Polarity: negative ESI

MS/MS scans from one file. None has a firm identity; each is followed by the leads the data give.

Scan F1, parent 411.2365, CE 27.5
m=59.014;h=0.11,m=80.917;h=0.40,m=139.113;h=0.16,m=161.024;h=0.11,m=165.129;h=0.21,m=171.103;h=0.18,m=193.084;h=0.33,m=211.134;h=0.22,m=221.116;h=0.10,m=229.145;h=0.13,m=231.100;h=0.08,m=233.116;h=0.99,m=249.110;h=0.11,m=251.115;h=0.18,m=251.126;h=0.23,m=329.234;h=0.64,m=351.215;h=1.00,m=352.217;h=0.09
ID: Precursor loses C2H4O2 to 351.215. Small ions: 171.103 C9H15O3-, 165.129 C11H17O-, 139.113 C9H15O-, 59.014 C2H3O2-.

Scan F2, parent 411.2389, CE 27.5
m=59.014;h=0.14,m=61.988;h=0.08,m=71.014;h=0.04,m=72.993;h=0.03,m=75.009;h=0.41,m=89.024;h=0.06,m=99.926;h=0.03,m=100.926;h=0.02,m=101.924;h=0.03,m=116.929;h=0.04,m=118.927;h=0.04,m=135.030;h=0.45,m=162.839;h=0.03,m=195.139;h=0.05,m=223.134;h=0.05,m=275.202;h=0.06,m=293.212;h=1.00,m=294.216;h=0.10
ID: Ion C22H35O7-, likely [M-H]- of C22H36O7; structure open. Confidence 0.90.

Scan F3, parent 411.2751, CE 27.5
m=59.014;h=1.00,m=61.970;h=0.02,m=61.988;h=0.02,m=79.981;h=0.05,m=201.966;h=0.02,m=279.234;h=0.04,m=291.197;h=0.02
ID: Ion C23H39O6-, likely [M-H]- of C23H40O6; structure open. Confidence 0.83.

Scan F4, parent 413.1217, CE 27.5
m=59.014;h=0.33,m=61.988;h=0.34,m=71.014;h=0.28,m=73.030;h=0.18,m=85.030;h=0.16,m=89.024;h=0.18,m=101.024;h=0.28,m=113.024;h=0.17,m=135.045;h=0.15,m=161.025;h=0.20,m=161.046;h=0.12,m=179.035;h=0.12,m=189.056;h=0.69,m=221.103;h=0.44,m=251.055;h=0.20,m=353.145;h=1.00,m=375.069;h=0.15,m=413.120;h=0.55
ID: Small ions: 161.046 C6H9O5-, 113.024 C5H5O3-, 101.024 C4H5O3-, 89.024 C3H5O3-, 85.030 C4H5O2-, 73.030 C3H5O2-, 71.014 C3H3O2-, 59.014 C2H3O2-.

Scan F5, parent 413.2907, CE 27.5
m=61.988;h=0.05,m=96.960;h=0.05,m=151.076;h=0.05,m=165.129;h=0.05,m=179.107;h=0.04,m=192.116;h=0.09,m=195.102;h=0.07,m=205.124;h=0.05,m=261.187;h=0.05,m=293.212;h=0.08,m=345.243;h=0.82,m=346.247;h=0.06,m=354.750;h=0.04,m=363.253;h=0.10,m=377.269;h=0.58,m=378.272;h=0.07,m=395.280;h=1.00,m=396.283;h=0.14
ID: Precursor loses H2O to 395.280, 2 H2O to 377.269. Ion C23H41O6-, likely [M-H]- of C23H42O6; structure open. Confidence 0.72.

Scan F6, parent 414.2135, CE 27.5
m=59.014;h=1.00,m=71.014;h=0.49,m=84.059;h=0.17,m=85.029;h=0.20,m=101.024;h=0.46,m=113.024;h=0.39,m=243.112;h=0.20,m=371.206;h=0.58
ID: Best ion formula, uncertain: C20H32NO8-. Confidence 0.83.

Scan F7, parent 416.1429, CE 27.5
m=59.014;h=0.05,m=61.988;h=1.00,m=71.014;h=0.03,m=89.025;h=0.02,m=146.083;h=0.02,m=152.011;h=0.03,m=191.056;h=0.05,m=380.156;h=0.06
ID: Formula candidates: C21H20F2N3O4- (91% of fragment height).

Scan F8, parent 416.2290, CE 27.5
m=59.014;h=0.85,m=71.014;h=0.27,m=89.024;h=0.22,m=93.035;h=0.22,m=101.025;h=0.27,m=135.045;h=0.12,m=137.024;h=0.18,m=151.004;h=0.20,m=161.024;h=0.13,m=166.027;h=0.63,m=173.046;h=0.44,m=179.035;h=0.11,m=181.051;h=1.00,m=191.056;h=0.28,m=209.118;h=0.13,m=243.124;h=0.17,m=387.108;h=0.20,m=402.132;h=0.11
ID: Best ion formula, uncertain: C20H34NO8-. Confidence 0.84.
